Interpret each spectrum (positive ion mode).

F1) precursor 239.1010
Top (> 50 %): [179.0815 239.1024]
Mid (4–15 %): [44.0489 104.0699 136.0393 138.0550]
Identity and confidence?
Formula candidates: C11H15N2O4+, score 0.40. Small ions: 138.0550 C7H8NO2+, 104.0699 C4H10NO2+. Eluted at 5.4 min.

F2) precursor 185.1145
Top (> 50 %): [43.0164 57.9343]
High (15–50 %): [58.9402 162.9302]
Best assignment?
Reads as inorganic or metal-containing ion. This scan alone may not settle the call. Estimated probability 0.78. Eluted at 5.3 min.

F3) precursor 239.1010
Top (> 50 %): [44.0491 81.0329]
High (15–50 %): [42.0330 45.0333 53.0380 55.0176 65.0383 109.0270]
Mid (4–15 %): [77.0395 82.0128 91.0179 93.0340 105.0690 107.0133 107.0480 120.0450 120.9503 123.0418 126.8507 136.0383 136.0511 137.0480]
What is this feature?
Formula candidates: C11H15N2O4+, score 0.17. Small ions: 105.0690 C8H9+, 65.0383 C5H5+, 55.0176 C3H3O+, 53.0380 C4H5+, 45.0333 C2H5O+, 44.0491 C2H6N+, 42.0330 C2H4N+. Eluted at 5.4 min.

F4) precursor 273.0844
Top (> 50 %): [273.0847 [precursor]]
Mid (4–15 %): [125.0437]
Low (≤ 4 %): [66.0314 [C2H5NNa+] 124.0364 [C4H7NNaO2+ loss of C8H7NO2] 125.0660 126.0535 132.0993 137.0212 [C5H6NaO3+ loss of C7H8N2O] 150.0518 [C6H9NNaO2+ loss of C6H5NO2] 190.9424 227.0160 245.0815]
Best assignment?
Ion formula probably C12H14N2NaO4+. This ion alone may not settle the call. Estimated probability 0.79. Eluted at 5.4 min.

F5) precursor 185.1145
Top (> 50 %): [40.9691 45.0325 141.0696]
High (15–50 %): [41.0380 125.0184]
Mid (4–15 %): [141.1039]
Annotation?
Ion formula C8H18NaO3+; adduct and structure open. This ion alone may not settle the call. Much of the strong signal is not assigned to this ion. Eluted at 5.3 min.

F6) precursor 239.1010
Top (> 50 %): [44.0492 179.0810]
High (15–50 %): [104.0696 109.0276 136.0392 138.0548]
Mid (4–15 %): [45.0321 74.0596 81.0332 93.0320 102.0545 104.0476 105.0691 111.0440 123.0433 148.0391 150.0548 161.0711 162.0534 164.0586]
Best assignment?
Formula candidates: C11H15N2O4+, score 0.16. Small ions: 138.0548 C7H8NO2+, 111.0440 C6H7O2+, 104.0696 C4H10NO2+, 102.0545 C4H8NO2+, 74.0596 C3H8NO+, 44.0492 C2H6N+. Eluted at 5.4 min.

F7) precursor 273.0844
Top (> 50 %): [44.0494 [C2H6N+] 78.0341 [C5H4N+ loss of C7H10NNaO4] 131.0479 [C9H7O+ loss of C3H7N2NaO3] 134.0608 139.0148]
High (15–50 %): [78.0460 [C6H6+•] 79.9782 81.0694 [C6H9+ loss of C6H5N2NaO4] 100.1126 128.9411 158.0617 160.0519 [C10H8O2+•]]
Mid (4–15 %): [44.0723 131.0777]
Identity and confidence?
Ion formula probably C12H14N2NaO4+. This ion alone may not settle the call. Estimated probability 0.79. Eluted at 5.4 min.

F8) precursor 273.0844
Top (> 50 %): [81.0689 [C6H9+ loss of C6H5N2NaO4] 82.0525 83.0596 [C4H7N2+ loss of C8H7NaO4] 119.0835 198.0377]
High (15–50 %): [40.9697 66.0287 84.9605 92.0494 [C6H6N+ loss of C6H8NNaO4] 93.0336 [C6H5O+ loss of C6H9N2NaO3] 123.0797 [C8H11O+ loss of C4H3N2NaO3]]
Mid (4–15 %): [44.0474 81.1137 136.8591 198.1127]
Best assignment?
Ion formula probably C12H14N2NaO4+. This ion alone may not settle the call. Estimated probability 0.79. Eluted at 5.4 min.

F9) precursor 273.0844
Top (> 50 %): [66.0315 [C2H5NNa+]]
High (15–50 %): [82.0730 84.0551 125.0436 140.9155 158.0534 186.9148 273.0852 [precursor]]
Mid (4–15 %): [66.0625 199.1421 242.1819]
What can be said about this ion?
Ion formula probably C12H14N2NaO4+. This ion alone may not settle the call. Estimated probability 0.79. Eluted at 5.4 min.

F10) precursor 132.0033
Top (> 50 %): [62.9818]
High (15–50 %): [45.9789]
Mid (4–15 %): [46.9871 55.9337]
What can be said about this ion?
Reads as inorganic or metal-containing ion. Estimated probability 0.80. Eluted at 5.3 min.

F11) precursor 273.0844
Top (> 50 %): [56.0489 [C3H6N+] 58.0641 [C3H8N+] 128.9418]
High (15–50 %): [43.0171 [C2H3O+] 55.0539 [C4H7+] 66.0290 83.9728 97.0522 105.0676 107.0489 [C7H7O+ loss of C5H7N2NaO3] 162.0659 186.1347]
Mid (4–15 %): [105.0893]
What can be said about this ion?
Ion formula probably C12H14N2NaO4+. This ion alone may not settle the call. Estimated probability 0.79. Eluted at 5.3 min.

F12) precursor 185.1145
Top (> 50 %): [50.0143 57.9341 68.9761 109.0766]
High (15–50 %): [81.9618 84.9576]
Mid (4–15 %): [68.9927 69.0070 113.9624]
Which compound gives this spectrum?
Reads as inorganic or metal-containing ion. This scan alone may not settle the call. Estimated probability 0.78. Eluted at 5.4 min.

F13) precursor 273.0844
Top (> 50 %): [66.0315 [C2H5NNa+] 125.0432]
High (15–50 %): [124.0366 [C4H7NNaO2+ loss of C8H7NO2] 150.0337 273.0853 [precursor]]
Mid (4–15 %): [69.0702 [C5H9+] 127.0874 128.1040 128.9407 135.0421 [C6H8NaO2+ loss of C6H6N2O2] 169.9142 172.9321 190.9440 194.9689 265.0934]
What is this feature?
Ion formula probably C12H14N2NaO4+. This ion alone may not settle the call. Estimated probability 0.79. Eluted at 5.4 min.

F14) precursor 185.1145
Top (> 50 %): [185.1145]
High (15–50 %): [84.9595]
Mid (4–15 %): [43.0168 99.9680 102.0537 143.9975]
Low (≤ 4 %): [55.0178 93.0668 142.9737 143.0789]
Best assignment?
Reads as inorganic or metal-containing ion. This scan alone may not settle the call. Estimated probability 0.78. Eluted at 5.3 min.

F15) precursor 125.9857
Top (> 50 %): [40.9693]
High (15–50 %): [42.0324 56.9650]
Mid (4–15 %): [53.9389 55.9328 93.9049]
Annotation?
Reads as inorganic or metal-containing ion. Estimated probability 0.80. Eluted at 5.3 min.

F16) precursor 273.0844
Top (> 50 %): [66.0310 [C2H5NNa+] 125.0444 273.0843 [precursor]]
High (15–50 %): [124.0373 [C4H7NNaO2+ loss of C8H7NO2]]
Mid (4–15 %): [69.0699 [C5H9+] 82.0024 228.0534]
Best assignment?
Ion formula probably C12H14N2NaO4+. This ion alone may not settle the call. Estimated probability 0.79. Eluted at 5.3 min.

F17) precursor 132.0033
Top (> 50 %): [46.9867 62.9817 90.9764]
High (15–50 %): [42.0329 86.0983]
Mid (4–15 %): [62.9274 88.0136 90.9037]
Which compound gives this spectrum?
Reads as inorganic or metal-containing ion. Estimated probability 0.80. Eluted at 5.3 min.

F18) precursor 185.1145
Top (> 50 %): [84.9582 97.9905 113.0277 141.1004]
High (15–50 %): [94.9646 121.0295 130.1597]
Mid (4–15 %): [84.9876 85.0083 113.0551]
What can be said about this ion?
Reads as inorganic or metal-containing ion. This scan alone may not settle the call. Estimated probability 0.78. Eluted at 5.4 min.

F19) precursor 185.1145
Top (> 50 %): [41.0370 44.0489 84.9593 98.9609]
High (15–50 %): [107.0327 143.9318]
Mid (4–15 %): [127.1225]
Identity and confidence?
Reads as inorganic or metal-containing ion. This scan alone may not settle the call. Estimated probability 0.78. Eluted at 5.4 min.

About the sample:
Organism: Aspergillus section Flavi
MS platform: Agilent Quadrupole Time-of-Flight LC/MS
Study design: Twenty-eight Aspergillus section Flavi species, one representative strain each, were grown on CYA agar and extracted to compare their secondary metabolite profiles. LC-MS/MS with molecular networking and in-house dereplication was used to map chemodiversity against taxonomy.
Sample metadata: material: agar culture plugs; extract: isopropanol:ethyl acetate (1:3) with 1% formic acid; medium: Czapek yeast agar (CYA); time: 7 days
Study: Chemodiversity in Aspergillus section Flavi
